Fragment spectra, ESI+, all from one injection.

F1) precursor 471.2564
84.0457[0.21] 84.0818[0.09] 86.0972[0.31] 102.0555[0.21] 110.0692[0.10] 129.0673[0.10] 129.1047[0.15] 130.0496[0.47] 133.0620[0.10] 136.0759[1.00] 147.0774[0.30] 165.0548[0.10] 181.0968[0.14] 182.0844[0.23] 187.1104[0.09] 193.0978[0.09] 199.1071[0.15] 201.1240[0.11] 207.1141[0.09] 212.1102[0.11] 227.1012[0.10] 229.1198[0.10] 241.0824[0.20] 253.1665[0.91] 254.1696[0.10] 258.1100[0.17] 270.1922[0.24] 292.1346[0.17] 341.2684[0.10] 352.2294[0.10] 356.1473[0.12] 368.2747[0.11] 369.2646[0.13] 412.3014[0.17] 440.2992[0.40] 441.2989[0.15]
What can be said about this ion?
Best ion formula, uncertain: C20H35N6O7+. This spectrum alone may not be enough to confirm it. Confidence 0.55. Observed at 3.4 min.
Annotated peaks: 356.1473 = C15H22N3O7+; 270.1922 = C12H24N5O2+; 253.1665 = C12H21N4O2+; 241.0824 = C10H13N2O5+; 207.1141 = C11H15N2O2+; 201.1240 = C9H17N2O3+; 193.0978 = C10H13N2O2+; 182.0844 = C12H10N2+•; 181.0968 = C9H13N2O2+; 165.0548 = C9H9O3+; 147.0774 = C5H11N2O3+; 136.0759 = C8H10NO+; 133.0620 = C4H9N2O3+; 130.0496 = C5H8NO3+; 102.0555 = C4H8NO2+; 86.0972 = C5H12N+; 84.0818 = C5H10N+

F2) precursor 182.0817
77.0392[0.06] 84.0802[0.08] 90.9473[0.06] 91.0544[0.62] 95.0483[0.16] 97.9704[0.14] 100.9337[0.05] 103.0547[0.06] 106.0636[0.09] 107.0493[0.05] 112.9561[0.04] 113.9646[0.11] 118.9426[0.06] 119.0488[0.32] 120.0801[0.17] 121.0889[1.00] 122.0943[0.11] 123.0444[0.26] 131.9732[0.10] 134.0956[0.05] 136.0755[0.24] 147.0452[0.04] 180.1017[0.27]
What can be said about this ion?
[M+H]+ of C9H11NO3, probably Tyrosine, NC(Cc1ccc(O)cc1)C(=O)O. Class: Carboxylic acids and derivatives. Confidence 0.80. Observed at 0.9 min.
Ranked candidates for C9H11NO3 [M+H]+: Tyrosine, NC(Cc1ccc(O)cc1)C(=O)O (0.80); not listed (0.20)
Annotated peaks: 147.0452 = C9H7O2+; 136.0755 = C8H10NO+ tyrosine immonium; 123.0444 = C7H7O2+; 121.0889 = C8H11N+•; 120.0801 = C8H10N+ phenylalanine immonium; 119.0488 = C8H7O+; 107.0493 = C7H7O+ hydroxybenzyl; 103.0547 = C8H7+; 91.0544 = C7H7+ benzyl/tropylium; 84.0802 = C5H10N+; 77.0392 = C6H5+ phenyl

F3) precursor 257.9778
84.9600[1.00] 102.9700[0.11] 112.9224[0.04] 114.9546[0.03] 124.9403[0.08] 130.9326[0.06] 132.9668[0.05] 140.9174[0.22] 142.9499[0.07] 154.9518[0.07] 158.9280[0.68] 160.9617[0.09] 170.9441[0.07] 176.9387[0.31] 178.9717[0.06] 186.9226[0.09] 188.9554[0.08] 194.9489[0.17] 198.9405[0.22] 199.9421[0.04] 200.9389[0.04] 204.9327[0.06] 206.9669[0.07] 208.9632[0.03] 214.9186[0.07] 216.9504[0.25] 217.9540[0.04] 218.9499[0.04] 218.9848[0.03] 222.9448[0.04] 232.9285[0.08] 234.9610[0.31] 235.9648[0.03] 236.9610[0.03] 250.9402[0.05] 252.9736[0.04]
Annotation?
Reads as inorganic or metal-containing ion. Confidence 0.80. Observed at 0.6 min.

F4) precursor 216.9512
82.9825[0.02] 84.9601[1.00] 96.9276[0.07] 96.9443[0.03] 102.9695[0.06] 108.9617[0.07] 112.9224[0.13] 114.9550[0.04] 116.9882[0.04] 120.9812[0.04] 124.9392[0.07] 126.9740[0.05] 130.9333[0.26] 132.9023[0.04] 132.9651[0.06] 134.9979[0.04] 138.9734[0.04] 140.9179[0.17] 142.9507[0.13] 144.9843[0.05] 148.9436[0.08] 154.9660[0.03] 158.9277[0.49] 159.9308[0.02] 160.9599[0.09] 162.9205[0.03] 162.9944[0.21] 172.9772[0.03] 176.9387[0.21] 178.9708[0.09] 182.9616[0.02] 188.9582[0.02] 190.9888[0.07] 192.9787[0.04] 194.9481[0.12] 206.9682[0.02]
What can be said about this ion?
Reads as inorganic or metal-containing ion. Confidence 0.80. Observed at 0.6 min.

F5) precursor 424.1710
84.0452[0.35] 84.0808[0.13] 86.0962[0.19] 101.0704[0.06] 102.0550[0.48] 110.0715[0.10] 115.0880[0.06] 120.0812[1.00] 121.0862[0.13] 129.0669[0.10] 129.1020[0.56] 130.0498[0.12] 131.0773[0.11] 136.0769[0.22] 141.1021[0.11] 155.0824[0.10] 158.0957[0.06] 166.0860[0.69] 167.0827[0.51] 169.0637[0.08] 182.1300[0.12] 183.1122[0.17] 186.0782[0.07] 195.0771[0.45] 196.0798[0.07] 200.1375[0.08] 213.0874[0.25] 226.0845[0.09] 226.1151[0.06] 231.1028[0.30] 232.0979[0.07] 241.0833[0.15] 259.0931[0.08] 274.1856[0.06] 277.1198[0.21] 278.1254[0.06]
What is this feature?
Tentatively Glu-Glu-Phe, NC(CCC(=O)O)C(=O)NC(CCC(=O)O)C(=O)NC(Cc1ccccc1)C(=O)O or a related isomer (C19H25N3O8, [M+H]+). Class: Polypeptides. Confidence 0.64. Observed at 3.4 min.
Ranked candidates for C19H25N3O8 [M+H]+: Glu-Glu-Phe, NC(CCC(=O)O)C(=O)NC(CCC(=O)O)C(=O)NC(Cc1ccccc1)C(=O)O (0.64); not listed (0.36)
Annotated peaks: 277.1198 = C14H17N2O4+; 259.0931 = C10H15N2O6+; 241.0833 = C10H13N2O5+; 232.0979 = C13H14NO3+; 231.1028 = C14H15O3+; 213.0874 = C9H13N2O4+; 195.0771 = C9H11N2O3+; 182.1300 = C9H16N3O+; 167.0827 = C8H11N2O2+; 166.0860 = C9H12NO2+; 155.0824 = C7H11N2O2+; 141.1021 = C7H13N2O+; 136.0769 = C8H10NO+; 130.0498 = C5H8NO3+; 129.1020 = C6H13N2O+; 129.0669 = C5H9N2O2+; 120.0812 = C8H10N+; 110.0715 = C5H8N3+; 102.0550 = C4H8NO2+; 101.0704 = C4H9N2O+; 86.0962 = C5H12N+; 84.0808 = C5H10N+; 84.0452 = C4H6NO+

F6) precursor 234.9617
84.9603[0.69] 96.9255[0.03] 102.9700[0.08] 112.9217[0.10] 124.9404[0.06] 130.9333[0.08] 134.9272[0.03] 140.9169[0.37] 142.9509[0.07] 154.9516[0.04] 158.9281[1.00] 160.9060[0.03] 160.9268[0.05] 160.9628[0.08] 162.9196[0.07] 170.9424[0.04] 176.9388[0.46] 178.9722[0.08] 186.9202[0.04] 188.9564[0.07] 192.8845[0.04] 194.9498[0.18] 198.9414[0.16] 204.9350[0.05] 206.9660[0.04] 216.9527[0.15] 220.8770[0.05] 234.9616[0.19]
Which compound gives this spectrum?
Reads as inorganic or metal-containing ion. Confidence 0.80. Observed at 0.6 min.

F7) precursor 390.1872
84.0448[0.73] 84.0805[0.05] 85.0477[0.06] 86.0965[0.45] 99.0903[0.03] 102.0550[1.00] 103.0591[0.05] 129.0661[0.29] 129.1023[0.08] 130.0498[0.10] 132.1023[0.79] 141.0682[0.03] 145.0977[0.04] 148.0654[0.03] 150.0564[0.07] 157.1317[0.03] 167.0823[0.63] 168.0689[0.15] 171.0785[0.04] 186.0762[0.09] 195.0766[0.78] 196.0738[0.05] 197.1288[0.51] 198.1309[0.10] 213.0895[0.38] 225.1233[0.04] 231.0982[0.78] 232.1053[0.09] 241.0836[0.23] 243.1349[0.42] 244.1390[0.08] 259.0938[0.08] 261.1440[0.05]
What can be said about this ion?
Tentatively Glu-Glu-Ile, CCC(C)C(NC(=O)C(CCC(=O)O)NC(=O)C(N)CCC(=O)O)C(=O)O or a related isomer (C16H27N3O8, [M+H]+). Confidence 0.52. Observed at 3.0 min.
Ranked candidates for C16H27N3O8 [M+H]+: Glu-Glu-Leu, CC(C)CC(NC(=O)C(CCC(=O)O)NC(=O)C(N)CCC(=O)O)C(=O)O (0.30); Glu-Glu-Ile, CCC(C)C(NC(=O)C(CCC(=O)O)NC(=O)C(N)CCC(=O)O)C(=O)O (0.08); not listed (0.62)
Annotated peaks: 261.1440 = C11H21N2O5+; 259.0938 = C10H15N2O6+; 243.1349 = C11H19N2O4+; 231.0982 = C9H15N2O5+; 213.0895 = C12H11N3O+•; 197.1288 = C10H17N2O2+; 195.0766 = C9H11N2O3+; 186.0762 = C8H12NO4+; 168.0689 = C11H8N2+•; 167.0823 = C8H11N2O2+; 132.1023 = C6H14NO2+; 130.0498 = C5H8NO3+; 129.1023 = C6H13N2O+; 129.0661 = C5H9N2O2+; 102.0550 = C4H8NO2+; 86.0965 = C5H12N+; 84.0805 = C5H10N+; 84.0448 = C4H6NO+

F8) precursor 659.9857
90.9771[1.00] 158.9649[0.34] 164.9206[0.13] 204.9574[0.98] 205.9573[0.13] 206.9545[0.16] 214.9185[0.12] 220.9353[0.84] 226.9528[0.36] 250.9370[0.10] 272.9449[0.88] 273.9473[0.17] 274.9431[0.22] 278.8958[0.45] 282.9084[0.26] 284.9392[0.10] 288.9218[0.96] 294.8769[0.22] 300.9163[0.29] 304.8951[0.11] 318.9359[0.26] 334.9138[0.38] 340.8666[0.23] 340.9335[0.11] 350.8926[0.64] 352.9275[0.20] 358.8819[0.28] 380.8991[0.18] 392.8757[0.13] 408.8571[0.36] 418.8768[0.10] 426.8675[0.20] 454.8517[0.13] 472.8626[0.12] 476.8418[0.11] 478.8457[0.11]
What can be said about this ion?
Reads as inorganic or metal-containing ion. Confidence 0.80. Observed at 0.6 min.

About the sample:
Organism or sample type: Kyphosus
Instrument: maXis
Preparation in this study: Digesta homogenized in 50% MeOH/H2O (1:20 w/v), extracted at 4 C, dried, reconstituted with sulfadimethoxine internal standard. Kinetex polar C18 column, water/acetonitrile with 0.1% formic acid, Bruker maXis HD qToF, ESI positive, DDA.
Gut section: stomach
Material: gut digesta
Extract: 50% MeOH/H2O
Method: polar C18, ESI positive, DDA, maXis HD
Title: Fishgut Samples from Kona June 2019
MassIVE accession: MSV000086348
